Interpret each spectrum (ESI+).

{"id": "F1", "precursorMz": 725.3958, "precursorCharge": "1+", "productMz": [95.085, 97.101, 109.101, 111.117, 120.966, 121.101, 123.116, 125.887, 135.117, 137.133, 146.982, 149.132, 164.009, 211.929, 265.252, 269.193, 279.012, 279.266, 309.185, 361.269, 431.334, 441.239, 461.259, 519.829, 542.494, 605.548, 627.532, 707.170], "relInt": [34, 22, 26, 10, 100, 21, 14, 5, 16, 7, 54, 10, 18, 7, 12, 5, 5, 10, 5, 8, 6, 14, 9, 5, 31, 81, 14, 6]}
Small ions: 149.132 C11H17+, 135.117 C10H15+, 123.116 C9H15+, 121.101 C9H13+, 111.117 C8H15+, 109.101 C8H13+, 97.101 C7H13+, 95.085 C7H11+. Formula: undetermined. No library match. Elutes at 59.0 min.

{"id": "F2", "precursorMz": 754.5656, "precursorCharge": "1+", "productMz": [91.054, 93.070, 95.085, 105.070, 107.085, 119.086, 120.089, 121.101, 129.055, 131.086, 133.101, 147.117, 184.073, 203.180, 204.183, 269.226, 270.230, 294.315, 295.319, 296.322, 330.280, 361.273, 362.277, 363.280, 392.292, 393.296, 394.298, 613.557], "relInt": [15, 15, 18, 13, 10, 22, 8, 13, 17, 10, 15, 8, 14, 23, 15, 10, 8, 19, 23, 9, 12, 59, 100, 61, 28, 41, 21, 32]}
Small ions: 147.117 C11H15+, 133.101 C10H13+, 131.086 C10H11+, 129.055 C6H9O3+, 121.101 C9H13+, 119.086 C9H11+, 107.085 C8H11+, 105.070 C8H9+, 95.085 C7H11+, 93.070 C7H9+, 91.054 C7H7+. Formula: undetermined. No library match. Elutes at 58.7 min.

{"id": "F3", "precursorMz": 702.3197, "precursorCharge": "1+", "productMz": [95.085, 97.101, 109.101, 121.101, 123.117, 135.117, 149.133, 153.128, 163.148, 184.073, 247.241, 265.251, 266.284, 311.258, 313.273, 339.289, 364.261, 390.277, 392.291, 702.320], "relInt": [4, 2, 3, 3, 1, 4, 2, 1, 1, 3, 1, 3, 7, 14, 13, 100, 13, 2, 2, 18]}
Candidate ion formulas, none certain: C29H52NO18+, score 0.08. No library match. Elutes at 58.9 min.

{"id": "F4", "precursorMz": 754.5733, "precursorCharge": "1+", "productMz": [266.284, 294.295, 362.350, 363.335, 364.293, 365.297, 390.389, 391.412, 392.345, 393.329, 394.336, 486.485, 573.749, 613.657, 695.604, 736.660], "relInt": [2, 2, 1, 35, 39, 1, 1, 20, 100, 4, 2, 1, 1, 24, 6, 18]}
Tentative composition C43H81NO7P+. A better scan would help confirm this. Elutes at 59.7 min.

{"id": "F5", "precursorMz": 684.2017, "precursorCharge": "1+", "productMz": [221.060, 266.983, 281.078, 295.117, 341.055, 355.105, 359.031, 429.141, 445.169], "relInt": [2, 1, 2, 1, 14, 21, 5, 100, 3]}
Reads as siloxane background ion. A better scan would help confirm this. Estimated probability 0.93. Elutes at 60.9 min.

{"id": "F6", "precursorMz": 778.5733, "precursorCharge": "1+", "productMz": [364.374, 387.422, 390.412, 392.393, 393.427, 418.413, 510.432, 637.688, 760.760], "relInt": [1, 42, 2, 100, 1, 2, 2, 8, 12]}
Tentative composition C45H81NO7P+. Much of the strong signal is not assigned to this ion. Elutes at 58.8 min.

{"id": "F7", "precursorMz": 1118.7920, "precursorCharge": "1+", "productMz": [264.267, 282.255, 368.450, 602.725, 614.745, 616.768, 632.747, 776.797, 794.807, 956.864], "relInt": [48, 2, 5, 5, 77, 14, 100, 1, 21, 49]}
Ion formula C60H112NO17+; adduct and structure open. A better scan would help confirm this. Elutes at 61.3 min.

{"id": "F8", "precursorMz": 551.5017, "precursorCharge": "1+", "productMz": [93.070, 95.085, 96.089, 97.101, 99.080, 109.101, 110.104, 111.117, 123.117, 124.120, 125.132, 137.133, 149.045, 151.148, 165.164, 179.180, 221.085, 221.227, 239.237, 240.241, 296.331, 383.140, 439.203, 440.207, 495.267, 534.605, 551.504], "relInt": [2, 100, 4, 26, 2, 68, 3, 8, 35, 2, 3, 14, 1, 6, 5, 2, 2, 6, 20, 2, 2, 3, 6, 2, 5, 1, 37], "assignment": ["", "C7H11+", "", "C7H13+", "", "C8H13+", "", "C8H15+", "C9H15+", "", "", "C10H17+", "", "C11H19+", "C12H21+", "", "", "C16H29+", "C16H31O+", "", "", "", "", "", "", "", "precursor"]}
Ion formula C35H67O4+; adduct and structure open. Estimated probability 1.00. Elutes at 60.6 min.

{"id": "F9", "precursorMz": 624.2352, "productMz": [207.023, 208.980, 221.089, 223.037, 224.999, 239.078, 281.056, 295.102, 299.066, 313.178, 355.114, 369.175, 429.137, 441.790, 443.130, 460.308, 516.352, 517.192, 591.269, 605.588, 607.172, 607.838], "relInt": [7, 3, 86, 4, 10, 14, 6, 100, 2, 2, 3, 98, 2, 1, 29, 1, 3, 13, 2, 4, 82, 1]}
Reads as siloxane background ion. A better scan would help confirm this. Estimated probability 0.93. Elutes at 61.4 min.

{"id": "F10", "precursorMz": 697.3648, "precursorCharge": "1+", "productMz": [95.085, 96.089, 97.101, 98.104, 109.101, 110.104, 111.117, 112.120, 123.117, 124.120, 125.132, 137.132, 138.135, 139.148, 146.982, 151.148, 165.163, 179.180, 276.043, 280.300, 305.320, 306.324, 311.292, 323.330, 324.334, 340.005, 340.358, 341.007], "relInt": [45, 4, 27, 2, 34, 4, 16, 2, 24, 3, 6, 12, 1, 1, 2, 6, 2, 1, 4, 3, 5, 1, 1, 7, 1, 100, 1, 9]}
Small ions: 151.148 C11H19+, 137.132 C10H17+, 125.132 C9H17+, 123.117 C9H15+, 111.117 C8H15+, 109.101 C8H13+, 97.101 C7H13+, 95.085 C7H11+. Formula: undetermined. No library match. Elutes at 58.8 min.

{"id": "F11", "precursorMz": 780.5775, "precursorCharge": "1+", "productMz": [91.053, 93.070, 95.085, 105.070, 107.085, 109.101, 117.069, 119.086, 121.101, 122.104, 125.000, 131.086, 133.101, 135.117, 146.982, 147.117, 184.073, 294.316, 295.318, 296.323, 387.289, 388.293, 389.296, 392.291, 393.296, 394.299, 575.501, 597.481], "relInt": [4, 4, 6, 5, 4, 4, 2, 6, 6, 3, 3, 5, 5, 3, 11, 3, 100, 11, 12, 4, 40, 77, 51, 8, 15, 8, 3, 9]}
Small ions: 133.101 C10H13+, 121.101 C9H13+, 119.086 C9H11+, 95.085 C7H11+. Formula: undetermined. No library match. Elutes at 58.6 min.

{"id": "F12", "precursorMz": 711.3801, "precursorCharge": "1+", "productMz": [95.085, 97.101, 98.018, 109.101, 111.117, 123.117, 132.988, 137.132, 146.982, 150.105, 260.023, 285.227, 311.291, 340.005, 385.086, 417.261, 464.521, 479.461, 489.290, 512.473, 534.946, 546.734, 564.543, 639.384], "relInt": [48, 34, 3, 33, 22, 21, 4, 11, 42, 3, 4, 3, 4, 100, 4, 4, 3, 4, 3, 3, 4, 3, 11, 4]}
Small ions: 137.132 C10H17+, 123.117 C9H15+, 111.117 C8H15+, 109.101 C8H13+, 97.101 C7H13+, 95.085 C7H11+. Formula: undetermined. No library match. Elutes at 60.5 min.

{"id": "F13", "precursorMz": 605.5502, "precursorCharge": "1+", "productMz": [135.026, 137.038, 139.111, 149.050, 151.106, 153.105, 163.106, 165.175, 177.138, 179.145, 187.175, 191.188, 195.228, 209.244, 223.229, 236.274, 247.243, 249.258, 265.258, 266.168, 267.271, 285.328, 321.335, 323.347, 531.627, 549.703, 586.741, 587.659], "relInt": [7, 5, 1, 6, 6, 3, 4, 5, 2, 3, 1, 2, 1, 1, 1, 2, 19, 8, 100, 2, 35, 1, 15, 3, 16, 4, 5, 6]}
Tentative composition C39H73O4+. Much of the strong signal is not assigned to this ion. Elutes at 58.9 min.

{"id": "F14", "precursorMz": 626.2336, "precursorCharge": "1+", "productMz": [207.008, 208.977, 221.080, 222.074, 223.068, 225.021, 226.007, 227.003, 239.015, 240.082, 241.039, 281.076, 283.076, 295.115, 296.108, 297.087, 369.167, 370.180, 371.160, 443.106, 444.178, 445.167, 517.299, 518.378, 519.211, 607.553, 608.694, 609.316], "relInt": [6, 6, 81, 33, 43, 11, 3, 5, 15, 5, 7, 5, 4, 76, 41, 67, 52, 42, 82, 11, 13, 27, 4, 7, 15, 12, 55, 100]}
Reads as siloxane background ion. A better scan would help confirm this. Estimated probability 0.93. Elutes at 61.4 min.

{"id": "F15", "precursorMz": 792.6698, "precursorCharge": "1+", "productMz": [184.074, 252.269, 264.268, 265.272, 266.284, 282.279, 283.283, 600.608, 612.608, 614.624, 630.619], "relInt": [4, 13, 100, 8, 1, 13, 1, 1, 2, 4, 2], "assignment": ["", "C17H34N+", "C18H34N+", "", "", "C18H36NO+", "", "", "", "C42H80NO+", ""]}
Likely the lipid HexCer 42:2;O2 (C48H91NO8, [M+H-H2O]+). Estimated probability 0.82. Elutes at 60.9 min.

{"id": "F16", "precursorMz": 505.3993, "precursorCharge": "1+", "productMz": [95.085, 97.101, 109.101, 111.117, 123.117, 137.133, 151.148, 179.184, 206.208, 212.966, 402.781], "relInt": [69, 67, 73, 40, 100, 39, 64, 23, 25, 34, 27], "assignment": ["C7H11+", "C7H13+", "C8H13+", "C8H15+", "C9H15+", "C10H17+", "C11H19+", "", "", "", ""]}
Tentative composition C30H53N2O4+. A better scan would help confirm this. Estimated probability 0.69. Elutes at 59.6 min.

{"id": "F17", "precursorMz": 810.6819, "precursorCharge": "1+", "productMz": [184.015, 605.712, 627.633, 628.643, 631.801, 751.633, 752.631, 793.020, 793.812], "relInt": [43, 1, 19, 14, 2, 100, 54, 1, 17], "assignment": ["", "", "C43H81NO+•", "", "", "C45H85NO7+•", "", "", ""]}
Likely the lipid HexCer 42:2;O2 (C48H91NO8, [M+H]+). A better scan would help confirm this. Estimated probability 0.78. Elutes at 61.0 min.

{"id": "F18", "precursorMz": 802.5718, "precursorCharge": "1+", "productMz": [93.070, 95.085, 97.065, 97.101, 107.085, 109.101, 120.966, 121.101, 125.000, 135.117, 145.998, 149.133, 164.008, 176.993, 184.074, 185.077, 186.078, 203.180, 307.299, 414.274, 427.258, 445.269, 491.254, 639.572, 661.553, 679.565, 759.529, 802.569], "relInt": [2, 5, 3, 2, 3, 3, 36, 4, 3, 4, 7, 2, 50, 5, 100, 18, 6, 2, 22, 4, 3, 7, 28, 12, 41, 7, 55, 4], "assignment": ["", "C7H11+", "", "", "", "", "", "C9H13+", "", "", "C2H6NNaO3P+", "", "C2H8NNaO4P+", "C3H7NaO5P+", "", "", "", "", "C21H39O+", "", "", "", "C25H41NaO6P+", "C43H75O3+", "", "", "C43H77NaO7P+ (loss of C2H5N)", "precursor"]}
Tentative composition C45H82NNaO7P+. Class: Glycerophospholipids. Estimated probability 0.88. Elutes at 60.6 min.

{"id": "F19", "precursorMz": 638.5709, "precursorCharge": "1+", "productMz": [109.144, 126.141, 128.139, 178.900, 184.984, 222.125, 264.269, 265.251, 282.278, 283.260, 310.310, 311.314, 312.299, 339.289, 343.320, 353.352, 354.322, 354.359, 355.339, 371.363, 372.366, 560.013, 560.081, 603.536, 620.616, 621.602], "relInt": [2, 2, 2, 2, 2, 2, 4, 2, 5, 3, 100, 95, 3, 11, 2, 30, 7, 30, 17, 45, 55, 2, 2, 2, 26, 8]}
Tentative composition C39H76NO5+. Elutes at 61.2 min.

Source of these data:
Species: Homo sapiens
Acquired on: LTQ Orbitrap Velos
Study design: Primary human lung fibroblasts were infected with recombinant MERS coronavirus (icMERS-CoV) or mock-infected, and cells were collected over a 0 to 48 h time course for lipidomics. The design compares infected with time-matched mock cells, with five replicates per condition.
Treatment: mock infection (no virus)
Time: 12 h
Material: primary lung fibroblasts
Method: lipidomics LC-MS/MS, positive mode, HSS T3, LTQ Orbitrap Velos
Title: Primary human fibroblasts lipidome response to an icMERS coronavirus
